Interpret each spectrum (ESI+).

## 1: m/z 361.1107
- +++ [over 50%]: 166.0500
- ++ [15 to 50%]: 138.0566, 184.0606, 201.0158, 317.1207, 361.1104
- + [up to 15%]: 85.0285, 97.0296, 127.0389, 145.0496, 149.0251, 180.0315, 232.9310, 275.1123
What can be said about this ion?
Ion formula probably C13H22NaO10+. This scan alone may not settle the call. Much of the strong signal is not assigned to this ion. Eluted at 60 s.

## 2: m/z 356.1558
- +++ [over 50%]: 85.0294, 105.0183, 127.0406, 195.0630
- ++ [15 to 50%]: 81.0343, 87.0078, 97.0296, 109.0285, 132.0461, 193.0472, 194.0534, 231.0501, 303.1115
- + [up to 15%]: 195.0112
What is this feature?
Composition C13H26NO10+; not identified further. This scan alone may not settle the call. Eluted at 59 s.

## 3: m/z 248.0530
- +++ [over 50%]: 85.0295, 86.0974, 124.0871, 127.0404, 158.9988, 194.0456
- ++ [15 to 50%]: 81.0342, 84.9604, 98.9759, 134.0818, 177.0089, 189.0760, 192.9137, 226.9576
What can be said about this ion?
Likely iron adduct ion: FeC9H20O2S+. Estimated probability 0.67. Eluted at 64 s.

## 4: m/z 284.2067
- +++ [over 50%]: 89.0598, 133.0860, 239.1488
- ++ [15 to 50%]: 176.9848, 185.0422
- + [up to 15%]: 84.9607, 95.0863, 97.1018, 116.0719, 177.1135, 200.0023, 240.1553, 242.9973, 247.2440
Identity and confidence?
C12H30NO6+; most likely C12H26O6 as [M+NH4]+. No structure assigned. Likely class: Organooxygen compounds. This scan alone may not settle the call. Estimated probability 0.86. Eluted at 58 s.
Candidates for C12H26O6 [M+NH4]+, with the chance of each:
  3,6,9,12,15-Pentaoxaheptadecan-1-ol, CCOCCOCCOCCOCCOCCO 0.49
  other 0.51
Annotated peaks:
  m/z 89.0598 C4H9O2+
  m/z 95.0863 C7H11+
  m/z 97.1018 C7H13+
  m/z 133.0860 C6H13O3+
  m/z 239.1488 C10H23O6+ loss of C2H7N

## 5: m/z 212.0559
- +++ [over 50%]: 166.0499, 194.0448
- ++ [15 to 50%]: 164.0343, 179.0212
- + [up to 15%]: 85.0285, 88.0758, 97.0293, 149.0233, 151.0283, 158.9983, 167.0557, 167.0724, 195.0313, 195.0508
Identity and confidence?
[M+H]+ of C9H9NO5, probably DIMBOA, COc1ccc2c(c1)OC(O)C(=O)N2O. Likely class: Benzoxazines. Estimated probability 0.77. Eluted at 65 s.
Candidates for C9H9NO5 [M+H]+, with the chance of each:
  DIMBOA, COc1ccc2c(c1)OC(O)C(=O)N2O 0.77
  other 0.23
Annotated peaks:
  m/z 85.0285 C4H5O2+
  m/z 97.0293 C5H5O2+
  m/z 149.0233 C8H5O3+ loss of CH5NO2
  m/z 164.0343 C8H6NO3+ loss of CH4O2
  m/z 166.0499 C8H8NO3+ loss of CH2O2
  m/z 179.0212 C8H5NO4+•
  m/z 194.0448 C9H8NO4+ loss of H2O

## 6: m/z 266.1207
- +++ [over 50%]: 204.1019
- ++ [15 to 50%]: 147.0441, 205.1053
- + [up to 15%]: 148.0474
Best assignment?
C14H20NO2S+; most likely C14H20NO2S as [M]+. No structure assigned. Estimated probability 0.87. Eluted at 67 s.
Candidates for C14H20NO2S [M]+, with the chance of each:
  C[S+](C)CCCNC(=O)C=Cc1ccc(O)cc1 (in silico) 0.24
  other 0.76
Annotated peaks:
  m/z 147.0441 C9H7O2+
  m/z 204.1019 C12H14NO2+ loss of C2H6S

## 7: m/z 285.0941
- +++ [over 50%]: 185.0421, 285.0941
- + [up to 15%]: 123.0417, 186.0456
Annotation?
Ion formula probably C11H18NaO7+. Estimated probability 0.60. Eluted at 67 s.
Candidates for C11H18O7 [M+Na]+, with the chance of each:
  CC(C)=CC(=O)OC1OC(CO)C(O)C(O)C1O 0.12
  CC=C(C)C(=O)OC1OC(CO)C(O)C(O)C1O (in silico) 0.05
  other 0.83
Annotated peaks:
  m/z 123.0417 C5H8NaO2+
  m/z 185.0421 C6H10NaO5+
  m/z 285.0941 precursor

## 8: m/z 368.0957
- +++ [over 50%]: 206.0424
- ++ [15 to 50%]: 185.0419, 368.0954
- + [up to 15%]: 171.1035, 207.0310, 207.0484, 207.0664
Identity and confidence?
Ion formula probably C14H19NNaO9+. This ion alone may not settle the call. Estimated probability 0.56. Eluted at 64 s.
Annotated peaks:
  m/z 185.0419 C6H10NaO5+
  m/z 206.0424 C8H9NNaO4+
  m/z 368.0954 precursor

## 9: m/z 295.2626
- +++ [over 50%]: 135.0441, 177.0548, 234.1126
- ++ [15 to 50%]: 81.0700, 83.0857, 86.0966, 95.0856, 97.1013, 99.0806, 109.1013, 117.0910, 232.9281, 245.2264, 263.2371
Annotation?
Precursor loses CH4O to 263.2371. Small ions: 117.0910 C6H13O2+, 109.1013 C8H13+, 99.0806 C6H11O+, 97.1013 C7H13+, 95.0856 C7H11+, 86.0966 C5H12N+, 83.0857 C6H11+, 81.0700 C6H9+. Often a marker: 86.0966 (leucine or isoleucine immonium); isomers are possible. Eluted at 65 s.

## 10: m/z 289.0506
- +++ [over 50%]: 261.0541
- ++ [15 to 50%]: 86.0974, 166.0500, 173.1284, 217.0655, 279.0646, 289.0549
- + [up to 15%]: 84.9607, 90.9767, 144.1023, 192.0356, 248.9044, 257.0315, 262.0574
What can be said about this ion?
Likely iron adduct ion: FeC14H17O3+. This scan alone may not settle the call. Estimated probability 0.53. Eluted at 62 s.

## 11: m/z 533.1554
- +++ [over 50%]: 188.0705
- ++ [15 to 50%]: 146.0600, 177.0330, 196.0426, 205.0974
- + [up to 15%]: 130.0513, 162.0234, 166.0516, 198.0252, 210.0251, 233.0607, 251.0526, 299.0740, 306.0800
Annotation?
C20H29N4O11S+; most likely C20H28N4O11S as [M+H]+. No structure assigned. This scan alone may not settle the call. Estimated probability 0.75. Eluted at 64 s.
Annotated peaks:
  m/z 146.0600 C9H8NO+
  m/z 188.0705 C11H10NO2+
  m/z 196.0426 C9H10NO2S+
  m/z 198.0252 C4H8NO8+
  m/z 205.0974 C11H13N2O2+
  m/z 210.0251 C5H8NO8+
  m/z 251.0526 C16H11OS+
  m/z 299.0740 C17H15O3S+
  m/z 306.0800 C15H16NO4S+

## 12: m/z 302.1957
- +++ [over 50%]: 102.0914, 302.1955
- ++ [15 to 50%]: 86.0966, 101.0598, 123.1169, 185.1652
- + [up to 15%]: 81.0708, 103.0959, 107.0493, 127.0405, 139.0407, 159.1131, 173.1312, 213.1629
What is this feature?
Ion formula probably C15H28NO5+. Estimated probability 0.81. Eluted at 53 s.
Annotated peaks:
  m/z 81.0708 C6H9+
  m/z 86.0966 C5H12N+
  m/z 101.0598 C5H9O2+
  m/z 102.0914 C5H12NO+
  m/z 107.0493 C7H7O+
  m/z 123.1169 C9H15+
  m/z 302.1955 precursor

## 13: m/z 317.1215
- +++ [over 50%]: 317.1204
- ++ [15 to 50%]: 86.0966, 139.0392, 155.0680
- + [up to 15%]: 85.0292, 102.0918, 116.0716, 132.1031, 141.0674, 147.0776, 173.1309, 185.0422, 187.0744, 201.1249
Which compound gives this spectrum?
Precursor loses C6H10O5 to 155.0680. Small ions: 139.0392 C7H7O3+, 102.0918 C5H12NO+, 86.0966 C5H12N+, 85.0292 C4H5O2+. Often a marker: 86.0966 (leucine or isoleucine immonium); isomers are possible. Eluted at 56 s.

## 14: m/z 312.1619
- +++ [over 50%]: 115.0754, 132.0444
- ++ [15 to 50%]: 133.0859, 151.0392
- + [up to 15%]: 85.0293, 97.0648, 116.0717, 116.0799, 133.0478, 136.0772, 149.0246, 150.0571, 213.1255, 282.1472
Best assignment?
Small ions: 133.0859 C6H13O3+, 115.0754 C6H11O2+, 97.0648 C6H9O+. Often a marker: 133.0859 (polyethylene glycol unit); isomers are possible. Tentative formulas, best first: C16H26NO3S+ (55% of fragment height). Eluted at 60 s.

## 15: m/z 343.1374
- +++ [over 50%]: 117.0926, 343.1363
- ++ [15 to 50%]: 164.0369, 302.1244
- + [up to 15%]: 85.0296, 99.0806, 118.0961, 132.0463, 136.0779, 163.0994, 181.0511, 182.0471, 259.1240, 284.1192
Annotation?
Ion formula probably C14H24NaO8+. The call may need more than this one scan. Eluted at 62 s.

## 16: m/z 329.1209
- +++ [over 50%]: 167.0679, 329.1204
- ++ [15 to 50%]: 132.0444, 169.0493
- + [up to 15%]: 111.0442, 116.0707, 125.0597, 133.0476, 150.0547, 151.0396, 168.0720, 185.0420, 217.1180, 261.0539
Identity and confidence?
C13H22NaO8+; most likely C13H22O8 as [M+Na]+. No structure assigned. Estimated probability 0.81. Eluted at 63 s.
Annotated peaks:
  m/z 111.0442 C6H7O2+
  m/z 125.0597 C7H9O2+
  m/z 167.0679 C7H12NaO3+
  m/z 169.0493 C8H9O4+
  m/z 185.0420 C6H10NaO5+
  m/z 329.1204 precursor

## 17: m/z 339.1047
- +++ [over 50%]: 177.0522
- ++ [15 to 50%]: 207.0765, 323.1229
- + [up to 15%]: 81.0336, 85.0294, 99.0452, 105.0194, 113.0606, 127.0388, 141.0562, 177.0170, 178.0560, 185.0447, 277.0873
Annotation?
Ion formula probably C14H20NaO8+. This ion alone may not settle the call. Estimated probability 0.68. Eluted at 60 s.
Annotated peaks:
  m/z 81.0336 C5H5O+
  m/z 85.0294 C4H5O2+
  m/z 127.0388 C6H7O3+
  m/z 177.0522 C8H10NaO3+
  m/z 185.0447 C8H9O5+

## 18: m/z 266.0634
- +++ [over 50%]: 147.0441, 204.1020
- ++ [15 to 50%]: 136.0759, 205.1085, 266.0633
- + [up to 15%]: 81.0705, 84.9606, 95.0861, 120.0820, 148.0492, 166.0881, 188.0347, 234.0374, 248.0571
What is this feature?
Precursor loses CH4O to 234.0374. Small ions: 136.0759 C8H10NO+. Often a marker: 136.0759 (tyrosine immonium); isomers are possible. Eluted at 61 s.

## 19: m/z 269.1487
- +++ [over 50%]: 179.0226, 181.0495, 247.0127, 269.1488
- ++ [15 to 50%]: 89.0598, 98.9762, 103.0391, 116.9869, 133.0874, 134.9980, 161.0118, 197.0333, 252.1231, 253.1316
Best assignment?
Ion formula probably C13H21N2O4+. This scan alone may not settle the call. Eluted at 58 s.

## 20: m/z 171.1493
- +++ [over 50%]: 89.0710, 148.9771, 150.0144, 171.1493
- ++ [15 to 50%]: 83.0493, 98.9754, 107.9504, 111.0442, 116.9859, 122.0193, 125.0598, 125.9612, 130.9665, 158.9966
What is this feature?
Ion formula probably C9H19N2O+. This scan alone may not settle the call. Much of the strong signal is not assigned to this ion. Eluted at 68 s.

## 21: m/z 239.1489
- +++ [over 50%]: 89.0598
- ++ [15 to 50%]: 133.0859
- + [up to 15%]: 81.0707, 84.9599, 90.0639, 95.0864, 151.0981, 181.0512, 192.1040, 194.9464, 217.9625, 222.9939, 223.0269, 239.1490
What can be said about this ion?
[M+H]+ of C10H22O6; best candidate, uncertain: pentaethylene glycol, OCCOCCOCCOCCOCCO. Estimated probability 0.52. Eluted at 58 s.
Candidates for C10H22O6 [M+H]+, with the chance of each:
  pentaethylene glycol, OCCOCCOCCOCCOCCO 0.52
  other 0.48
Annotated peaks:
  m/z 89.0598 C4H9O2+
  m/z 133.0859 C6H13O3+
  m/z 239.1490 precursor

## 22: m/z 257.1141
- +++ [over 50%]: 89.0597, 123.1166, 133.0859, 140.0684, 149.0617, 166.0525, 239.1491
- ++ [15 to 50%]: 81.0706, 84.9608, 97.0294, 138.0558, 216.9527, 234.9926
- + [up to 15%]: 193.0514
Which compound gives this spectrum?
Ion formula probably C11H17N2O5+. This scan alone may not settle the call. Eluted at 53 s.

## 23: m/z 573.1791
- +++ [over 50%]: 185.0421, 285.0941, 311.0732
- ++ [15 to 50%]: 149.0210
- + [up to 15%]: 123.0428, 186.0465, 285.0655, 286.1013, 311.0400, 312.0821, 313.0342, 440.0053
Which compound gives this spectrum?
C23H34NaO15+; most likely C23H34O15 as [M+Na]+. No structure assigned. Estimated probability 0.78. Eluted at 68 s.
Annotated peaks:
  m/z 149.0210 C6H6NaO3+
  m/z 185.0421 C6H10NaO5+
  m/z 285.0941 C11H18NaO7+
  m/z 311.0400 C13H11O9+
  m/z 311.0732 C12H16NaO8+
  m/z 312.0821 C12H17NaO8+•
  m/z 313.0342 C16H9O7+

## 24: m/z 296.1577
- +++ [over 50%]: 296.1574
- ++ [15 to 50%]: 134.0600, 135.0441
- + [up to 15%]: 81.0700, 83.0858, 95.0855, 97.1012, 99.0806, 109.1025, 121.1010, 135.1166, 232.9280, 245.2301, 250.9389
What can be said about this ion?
C12H23N3NaO4+; most likely C12H23N3O4 as [M+Na]+. No structure assigned. Likely class: Carboxylic acids and derivatives. This ion alone may not settle the call. Estimated probability 0.89. Eluted at 54 s.
Annotated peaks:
  m/z 81.0700 C6H9+
  m/z 83.0858 C6H11+
  m/z 95.0855 C7H11+
  m/z 97.1012 C7H13+
  m/z 99.0806 C6H11O+
  m/z 121.1010 C9H13+
  m/z 134.0600 C8H8NO+
  m/z 135.0441 C8H7O2+
  m/z 135.1166 C10H15+
  m/z 296.1574 precursor

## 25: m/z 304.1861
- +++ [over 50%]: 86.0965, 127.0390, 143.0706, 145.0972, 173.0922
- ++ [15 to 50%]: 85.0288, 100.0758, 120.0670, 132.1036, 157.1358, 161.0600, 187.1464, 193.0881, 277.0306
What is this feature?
Ion formula probably C13H26N3O5+. This scan alone may not settle the call. Estimated probability 0.70. Eluted at 64 s.
Candidates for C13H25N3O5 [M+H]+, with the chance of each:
  Thr-Leu-Ala, CC(C)CC(NC(=O)C(N)C(C)O)C(=O)NC(C)C(=O)O 0.18
  Thr-Ile-Ala, CCC(C)C(NC(=O)C(N)C(C)O)C(=O)NC(C)C(=O)O 0.08
  other 0.74
Annotated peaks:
  m/z 85.0288 C4H5O2+
  m/z 86.0965 C5H12N+
  m/z 100.0758 C5H10NO+
  m/z 127.0390 C6H7O3+
  m/z 143.0706 C7H11O3+
  m/z 145.0972 C6H13N2O2+
  m/z 161.0600 C10H9O2+
  m/z 173.0922 C7H13N2O3+

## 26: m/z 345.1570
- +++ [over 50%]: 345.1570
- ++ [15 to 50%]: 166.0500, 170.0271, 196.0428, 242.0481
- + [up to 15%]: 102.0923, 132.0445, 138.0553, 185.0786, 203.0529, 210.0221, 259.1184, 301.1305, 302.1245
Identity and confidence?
Small ions: 138.0553 C7H8NO2+. Eluted at 59 s.

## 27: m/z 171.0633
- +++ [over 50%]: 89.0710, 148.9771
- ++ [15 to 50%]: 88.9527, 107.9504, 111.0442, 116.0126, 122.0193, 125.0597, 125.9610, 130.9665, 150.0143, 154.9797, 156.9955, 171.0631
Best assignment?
Ion formula probably C6H12NaO4+. The call may need more than this one scan. Much of the strong signal is not assigned to this ion. Eluted at 54 s.

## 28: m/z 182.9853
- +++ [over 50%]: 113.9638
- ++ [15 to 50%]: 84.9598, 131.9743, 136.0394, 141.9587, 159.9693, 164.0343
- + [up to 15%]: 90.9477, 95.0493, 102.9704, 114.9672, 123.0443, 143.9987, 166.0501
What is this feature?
Likely inorganic or metal-containing ion. Estimated probability 0.80. Eluted at 55 s.

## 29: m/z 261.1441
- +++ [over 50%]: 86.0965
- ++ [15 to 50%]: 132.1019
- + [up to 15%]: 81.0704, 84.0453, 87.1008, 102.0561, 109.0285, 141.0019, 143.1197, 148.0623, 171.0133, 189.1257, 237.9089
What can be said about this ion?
[M+H]+ of C11H20N2O5; a weak lead is gamma-Glutamylleucine, CC(C)CC(NC(=O)CCC(N)C(=O)O)C(=O)O or something close to it. Likely class: Carboxylic acids and derivatives. This scan alone may not settle the call. Estimated probability 0.52. Eluted at 60 s.
Candidates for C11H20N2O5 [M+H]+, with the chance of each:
  gamma-Glutamylleucine, CC(C)CC(NC(=O)CCC(N)C(=O)O)C(=O)O 0.35
  gamma-Glu-Ile, CCC(C)C(NC(=O)CCC(N)C(=O)O)C(=O)O 0.15
  2-[[(4S)-4-amino-4-carboxybutanoyl]amino]hexanoic acid, CCCCC(NC(=O)CCC(N)C(=O)O)C(=O)O 0.03
  Glu-Leu, CC(C)CC(NC(=O)C(N)CCC(=O)O)C(=O)O 0.03
  other 0.44
Annotated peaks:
  m/z 84.0453 C4H6NO+
  m/z 86.0965 C5H12N+
  m/z 109.0285 C6H5O2+
  m/z 132.1019 C6H14NO2+
  m/z 148.0623 C8H8N2O+•

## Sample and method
Source: Zea mays with Bacillus subtilis
Instrument: Q-Exactive
Preparation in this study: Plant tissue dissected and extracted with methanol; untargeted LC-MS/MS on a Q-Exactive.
Extract: methanol
Treatment: Bacillus subtilis inoculation
Material: corn plant tissue
Project: Corn-Bacillus Interaction V
Tags: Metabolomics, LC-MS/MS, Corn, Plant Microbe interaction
